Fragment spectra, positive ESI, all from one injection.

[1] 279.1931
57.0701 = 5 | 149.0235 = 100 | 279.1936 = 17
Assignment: Small ions: 57.0701 C4H9+. Candidate ion formulas, none certain: C15H28NaO3+, score 0.09. Observed at 24.2 min.

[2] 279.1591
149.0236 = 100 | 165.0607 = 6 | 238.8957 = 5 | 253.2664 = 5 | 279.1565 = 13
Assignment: C16H23O4+; most likely C16H22O4 as [M+H]+. No structure assigned. Estimated probability 0.88. Observed at 23.8 min.
Ranked candidates for C16H22O4 [M+H]+: Dibutyl phthalate, CCCCOC(=O)c1ccccc1C(=O)OCCCC (26%); Octyl hydrogen phthalate, CCCCCCCCOC(=O)c1ccccc1C(=O)O (6%); Diisobutyl phthalate, CC(C)COC(=O)c1ccccc1C(=O)OCC(C)C (4%); something else (64%)

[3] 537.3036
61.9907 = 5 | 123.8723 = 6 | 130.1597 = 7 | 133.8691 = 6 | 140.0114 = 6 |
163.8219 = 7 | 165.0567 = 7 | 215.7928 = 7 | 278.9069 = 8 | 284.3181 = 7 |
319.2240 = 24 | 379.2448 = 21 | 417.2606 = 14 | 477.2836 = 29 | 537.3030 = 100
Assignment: Neutral losses: C2H4O2 to 477.2836. Tentative composition C27H46NaO9+. This spectrum alone may not be enough to confirm it. Estimated probability 0.66. Observed at 23.8 min.

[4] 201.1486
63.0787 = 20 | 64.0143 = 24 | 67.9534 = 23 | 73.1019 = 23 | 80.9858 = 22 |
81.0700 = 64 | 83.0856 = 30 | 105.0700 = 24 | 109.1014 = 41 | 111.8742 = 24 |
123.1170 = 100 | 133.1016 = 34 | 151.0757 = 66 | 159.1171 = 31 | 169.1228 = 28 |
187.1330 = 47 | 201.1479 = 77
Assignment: Neutral losses: CH4O to 169.1228. Tentative composition C11H21O3+. Estimated probability 0.79. Observed at 24.0 min.

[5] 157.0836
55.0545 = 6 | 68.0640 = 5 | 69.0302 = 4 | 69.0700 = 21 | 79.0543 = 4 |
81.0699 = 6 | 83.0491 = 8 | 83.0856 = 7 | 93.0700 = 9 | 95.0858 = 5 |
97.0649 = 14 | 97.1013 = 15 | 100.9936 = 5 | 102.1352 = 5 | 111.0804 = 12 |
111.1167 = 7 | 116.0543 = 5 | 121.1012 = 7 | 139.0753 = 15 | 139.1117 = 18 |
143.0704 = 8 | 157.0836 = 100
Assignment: Main product ions: 97.0649 C6H9O+, 83.0856 C6H11+, 83.0491 C5H7O+, 81.0699 C6H9+, 69.0700 C5H9+, 55.0545 C4H7+. C6H14NaO3+; most likely C6H14O3 as [M+Na]+. No structure assigned. Observed at 23.8 min.

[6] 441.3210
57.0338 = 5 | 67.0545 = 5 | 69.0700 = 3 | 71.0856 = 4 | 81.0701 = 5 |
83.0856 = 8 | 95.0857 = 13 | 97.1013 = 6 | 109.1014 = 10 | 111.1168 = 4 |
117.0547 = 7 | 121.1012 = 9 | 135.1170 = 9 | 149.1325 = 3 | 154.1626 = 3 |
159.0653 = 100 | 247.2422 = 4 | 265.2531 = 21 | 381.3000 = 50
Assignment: Neutral losses: C2H4O2 to 381.3000. C25H45O6+; most likely C25H44O6 as [M+H]+. No structure assigned. Estimated probability 0.96. Observed at 24.4 min.

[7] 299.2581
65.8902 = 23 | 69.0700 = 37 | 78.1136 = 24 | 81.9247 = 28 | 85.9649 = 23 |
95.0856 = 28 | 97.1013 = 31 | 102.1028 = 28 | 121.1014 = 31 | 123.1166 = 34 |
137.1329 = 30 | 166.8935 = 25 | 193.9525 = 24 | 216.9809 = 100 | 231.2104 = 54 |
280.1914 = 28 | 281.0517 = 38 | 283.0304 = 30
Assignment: Composition C18H35O3+; not identified further. This scan alone may not settle the call. Observed at 23.7 min.

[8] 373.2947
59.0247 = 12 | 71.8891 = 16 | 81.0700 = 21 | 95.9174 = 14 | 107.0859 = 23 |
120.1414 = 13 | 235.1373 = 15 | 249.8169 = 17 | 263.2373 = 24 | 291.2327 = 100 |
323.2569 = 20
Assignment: Fragment formulas: 291.2327 C19H31O2+, 263.2373 C18H31O+, 107.0859 C8H11+. C21H41O5+; most likely C21H40O5 as [M+H]+. No structure assigned. Estimated probability 0.73. Observed at 24.3 min.

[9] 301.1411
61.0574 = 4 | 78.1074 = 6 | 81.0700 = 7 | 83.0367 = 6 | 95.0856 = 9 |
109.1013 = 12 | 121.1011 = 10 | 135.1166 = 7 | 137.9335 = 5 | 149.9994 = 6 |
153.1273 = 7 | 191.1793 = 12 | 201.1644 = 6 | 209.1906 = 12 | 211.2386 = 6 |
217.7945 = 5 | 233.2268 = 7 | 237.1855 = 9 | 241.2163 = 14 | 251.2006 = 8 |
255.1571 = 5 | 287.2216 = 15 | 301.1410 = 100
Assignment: Composition C16H22NaO4+; not identified further. Another ion of the same compound would help confirm this. Observed at 24.1 min.

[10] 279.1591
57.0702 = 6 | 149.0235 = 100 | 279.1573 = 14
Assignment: Main product ions: 149.0235 C8H5O3+, 57.0702 C4H9+. C16H23O4+; most likely C16H22O4 as [M+H]+. No structure assigned. Likely class: Benzene and substituted derivatives. Estimated probability 0.96. Observed at 24.2 min.
Ranked candidates for C16H22O4 [M+H]+: Dibutyl phthalate, CCCCOC(=O)c1ccccc1C(=O)OCCCC (30%); Diisobutyl phthalate, CC(C)COC(=O)c1ccccc1C(=O)OCC(C)C (7%); something else (63%)

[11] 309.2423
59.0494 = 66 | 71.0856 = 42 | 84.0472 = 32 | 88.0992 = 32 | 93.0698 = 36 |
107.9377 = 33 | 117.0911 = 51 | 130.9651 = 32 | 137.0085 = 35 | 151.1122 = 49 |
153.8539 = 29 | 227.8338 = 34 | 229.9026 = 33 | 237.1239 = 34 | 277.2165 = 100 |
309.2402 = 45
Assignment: Neutral losses: CH4O to 277.2165. Fragment formulas: 277.2165 C18H29O2+, 151.1122 C10H15O+, 117.0911 C6H13O2+, 59.0494 C3H7O+. Tentative composition C19H33O3+. Estimated probability 0.68. Observed at 24.0 min.

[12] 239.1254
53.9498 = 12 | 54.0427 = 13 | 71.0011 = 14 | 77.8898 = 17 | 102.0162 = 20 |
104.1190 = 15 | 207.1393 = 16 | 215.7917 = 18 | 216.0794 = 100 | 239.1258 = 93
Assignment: Composition C11H20NaO4+; not identified further. Another ion of the same compound would help confirm this. Observed at 24.4 min.

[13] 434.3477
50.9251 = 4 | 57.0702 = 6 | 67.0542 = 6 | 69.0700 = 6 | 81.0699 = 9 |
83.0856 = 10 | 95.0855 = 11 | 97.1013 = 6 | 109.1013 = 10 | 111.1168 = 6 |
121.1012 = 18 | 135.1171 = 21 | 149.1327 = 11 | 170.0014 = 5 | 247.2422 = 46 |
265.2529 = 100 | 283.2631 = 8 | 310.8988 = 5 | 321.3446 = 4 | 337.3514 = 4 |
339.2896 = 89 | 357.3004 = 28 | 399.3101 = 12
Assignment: Neutral losses: H2O + NH3 to 399.3101. C23H48NO6+; most likely C23H44O6 as [M+NH4]+. No structure assigned. Estimated probability 0.98. Observed at 23.7 min.

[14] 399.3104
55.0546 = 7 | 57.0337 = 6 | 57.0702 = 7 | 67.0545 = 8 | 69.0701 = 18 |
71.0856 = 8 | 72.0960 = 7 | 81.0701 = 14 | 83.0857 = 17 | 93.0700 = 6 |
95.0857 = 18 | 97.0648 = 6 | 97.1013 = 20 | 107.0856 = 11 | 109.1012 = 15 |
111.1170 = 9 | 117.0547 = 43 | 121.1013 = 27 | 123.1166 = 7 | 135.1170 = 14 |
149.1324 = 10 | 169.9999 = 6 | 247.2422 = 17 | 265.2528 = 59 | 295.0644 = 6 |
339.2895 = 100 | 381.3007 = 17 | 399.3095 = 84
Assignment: Neutral losses: H2O to 381.3007, C2H4O2 to 339.2895. Fragments: 339.2895 C21H39O3+, 265.2528 C18H33O+, 117.0547 C5H9O3+. Tentative composition C23H43O5+. Observed at 23.7 min.

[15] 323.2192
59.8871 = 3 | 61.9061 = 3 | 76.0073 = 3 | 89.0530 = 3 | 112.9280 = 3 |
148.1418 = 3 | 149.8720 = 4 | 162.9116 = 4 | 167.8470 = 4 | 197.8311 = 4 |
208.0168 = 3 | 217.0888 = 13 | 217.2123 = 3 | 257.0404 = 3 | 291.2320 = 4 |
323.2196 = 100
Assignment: Tentative composition C17H32NaO4+. Another ion of the same compound would help confirm this. Observed at 24.1 min.

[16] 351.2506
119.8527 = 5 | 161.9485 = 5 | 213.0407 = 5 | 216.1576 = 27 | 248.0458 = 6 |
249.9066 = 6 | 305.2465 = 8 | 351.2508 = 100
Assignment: Neutral losses: CH2O2 to 305.2465. Tentative composition C19H36NaO4+. Another ion of the same compound would help confirm this. Observed at 24.1 min.

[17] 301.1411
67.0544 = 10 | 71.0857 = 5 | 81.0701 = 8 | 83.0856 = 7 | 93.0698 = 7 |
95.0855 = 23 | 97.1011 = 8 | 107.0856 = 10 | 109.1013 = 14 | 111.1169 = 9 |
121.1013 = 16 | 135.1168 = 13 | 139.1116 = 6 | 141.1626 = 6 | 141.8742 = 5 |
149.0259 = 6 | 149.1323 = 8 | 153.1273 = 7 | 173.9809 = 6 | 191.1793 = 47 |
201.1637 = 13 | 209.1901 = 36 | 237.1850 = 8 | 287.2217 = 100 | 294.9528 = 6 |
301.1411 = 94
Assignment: Composition C16H22NaO4+; not identified further. Another ion of the same compound would help confirm this. Observed at 24.5 min.

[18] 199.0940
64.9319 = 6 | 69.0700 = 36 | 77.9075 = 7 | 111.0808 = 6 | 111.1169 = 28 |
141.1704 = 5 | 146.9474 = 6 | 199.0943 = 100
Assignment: Small ions: 69.0700 C5H9+. Candidate ion formulas, none certain: C8H16NaO4+, score 0.09. Observed at 24.1 min.

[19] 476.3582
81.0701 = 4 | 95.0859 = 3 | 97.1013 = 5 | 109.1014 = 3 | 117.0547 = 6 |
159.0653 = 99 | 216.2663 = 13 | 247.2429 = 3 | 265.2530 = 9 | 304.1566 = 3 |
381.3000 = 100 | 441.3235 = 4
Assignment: Tentative composition C25H50NO7+. Observed at 24.4 min.

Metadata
Source given for the study: environmental samples
Extract: PPL solid-phase extraction
Method: laboratory 24
Material: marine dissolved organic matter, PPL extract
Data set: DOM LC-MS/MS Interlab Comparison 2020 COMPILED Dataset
